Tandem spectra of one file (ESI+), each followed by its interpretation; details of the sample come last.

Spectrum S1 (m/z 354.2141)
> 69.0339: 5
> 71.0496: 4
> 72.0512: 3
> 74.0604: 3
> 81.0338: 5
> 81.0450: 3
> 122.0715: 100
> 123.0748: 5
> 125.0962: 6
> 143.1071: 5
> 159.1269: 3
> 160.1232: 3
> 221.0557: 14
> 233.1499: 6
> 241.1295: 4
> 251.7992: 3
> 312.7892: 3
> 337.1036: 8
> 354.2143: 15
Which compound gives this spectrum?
By mass alone: 143.1071 C8H15O2+, 125.0962 C8H13O+, 122.0715 C6H8N3+. Candidate ion formulas, none certain: C16H28N5O4+ (63% of fragment height). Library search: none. Observed at 1.2 min.

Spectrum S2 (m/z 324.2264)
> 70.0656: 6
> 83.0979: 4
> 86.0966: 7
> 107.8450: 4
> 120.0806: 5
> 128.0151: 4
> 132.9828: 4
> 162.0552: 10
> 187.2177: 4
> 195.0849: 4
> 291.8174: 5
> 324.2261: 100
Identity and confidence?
Composition C15H31N3NaO3+; not identified further. This ion alone may not settle the call. Observed at 1.2 min.

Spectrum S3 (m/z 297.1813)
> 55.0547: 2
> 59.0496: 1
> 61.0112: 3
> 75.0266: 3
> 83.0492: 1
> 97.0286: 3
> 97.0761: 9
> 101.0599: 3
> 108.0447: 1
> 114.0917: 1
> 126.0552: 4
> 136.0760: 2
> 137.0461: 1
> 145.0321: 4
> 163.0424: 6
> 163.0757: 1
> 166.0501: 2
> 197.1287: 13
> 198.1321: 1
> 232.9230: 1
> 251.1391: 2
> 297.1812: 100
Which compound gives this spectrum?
Mass differences fit C2H6O to 251.1391. Ion formula probably C15H25N2O4+. This scan alone may not settle the call. Observed at 1.4 min.

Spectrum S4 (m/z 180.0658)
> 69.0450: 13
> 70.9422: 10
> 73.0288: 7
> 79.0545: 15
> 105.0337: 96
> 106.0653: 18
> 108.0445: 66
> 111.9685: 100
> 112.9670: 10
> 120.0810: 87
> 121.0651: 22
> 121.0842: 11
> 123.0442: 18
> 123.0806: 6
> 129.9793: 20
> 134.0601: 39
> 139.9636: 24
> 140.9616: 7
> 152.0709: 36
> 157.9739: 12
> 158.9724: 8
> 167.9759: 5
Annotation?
Mass differences fit CO to 152.0709, CH2O2 to 134.0601, C2H2O3 to 106.0653, C2H5NO2 to 105.0337. Main product ions: 108.0445 C6H6NO+, 105.0337 C7H5O+. Composition C9H10NO3+; not identified further. Observed at 1.5 min.
Possible structures (probability): 2-[2-formyl-5-(hydroxymethyl)pyrrol-1-yl]propanoic acid, CC(C(=O)O)n1c(C=O)ccc1CO as [M+H-H2O]+ (in silico) 0.09 | CC1C(=O)OCc2ccc(C=O)n21 as [M+H]+ 0.08 | other 0.83

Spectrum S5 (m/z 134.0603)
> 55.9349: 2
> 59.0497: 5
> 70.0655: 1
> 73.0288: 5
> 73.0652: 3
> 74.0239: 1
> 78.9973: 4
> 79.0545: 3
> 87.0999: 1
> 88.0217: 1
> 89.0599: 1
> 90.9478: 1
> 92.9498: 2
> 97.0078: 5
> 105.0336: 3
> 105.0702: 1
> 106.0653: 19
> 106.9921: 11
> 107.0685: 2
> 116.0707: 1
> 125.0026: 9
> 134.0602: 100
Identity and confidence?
Mass differences fit CO to 106.0653. Fragments: 106.0653 C7H8N+, 79.0545 C6H7+. Composition C8H8NO+; not identified further. Possibly formed in the source. Observed at 1.5 min.

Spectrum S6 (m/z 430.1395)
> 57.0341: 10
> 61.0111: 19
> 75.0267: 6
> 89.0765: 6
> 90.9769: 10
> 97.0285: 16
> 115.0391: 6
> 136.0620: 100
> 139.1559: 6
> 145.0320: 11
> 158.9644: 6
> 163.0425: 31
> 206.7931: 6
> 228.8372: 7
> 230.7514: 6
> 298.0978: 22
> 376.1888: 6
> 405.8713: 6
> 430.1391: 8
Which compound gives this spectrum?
Mass differences fit C5H8O4 to 298.0978. C16H24N5O7S+; most likely C16H23N5O7S as [M+H]+. No structure assigned. Likely class: 5'-deoxyribonucleosides. Observed at 1.5 min.
Possible structures for C16H23N5O7S [M+H]+ (probability): CSCC1OC(n2cnc3c(NC4OC(CO)C(O)C4O)ncnc32)C(O)C1O (in silico) 0.20 | other 0.80

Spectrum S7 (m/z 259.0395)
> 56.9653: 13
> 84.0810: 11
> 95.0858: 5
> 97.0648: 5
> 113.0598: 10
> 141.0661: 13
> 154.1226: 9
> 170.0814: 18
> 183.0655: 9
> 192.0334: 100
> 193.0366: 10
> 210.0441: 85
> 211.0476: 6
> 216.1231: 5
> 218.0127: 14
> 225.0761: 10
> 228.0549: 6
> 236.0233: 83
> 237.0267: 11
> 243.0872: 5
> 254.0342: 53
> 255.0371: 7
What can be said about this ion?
Likely metal adduct ion. Observed at 1.7 min.

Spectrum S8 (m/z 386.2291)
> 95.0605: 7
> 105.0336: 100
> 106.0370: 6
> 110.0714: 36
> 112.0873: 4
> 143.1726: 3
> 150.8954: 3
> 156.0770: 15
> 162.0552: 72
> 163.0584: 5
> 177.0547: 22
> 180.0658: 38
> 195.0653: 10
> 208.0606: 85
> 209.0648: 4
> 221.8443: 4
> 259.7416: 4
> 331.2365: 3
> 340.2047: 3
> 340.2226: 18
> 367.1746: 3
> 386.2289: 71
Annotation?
Mass differences fit CH2O2 to 340.2226. Peaks explained: 208.0606 C10H10NO4+, 105.0336 C7H5O+. Ion formula probably C18H32N3O6+. Observed at 1.8 min.

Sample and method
Organism: Mus musculus
Acquired on: Q Exactive
Run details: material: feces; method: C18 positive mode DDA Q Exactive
Project: Maternal Infant Mouse Antibiotics
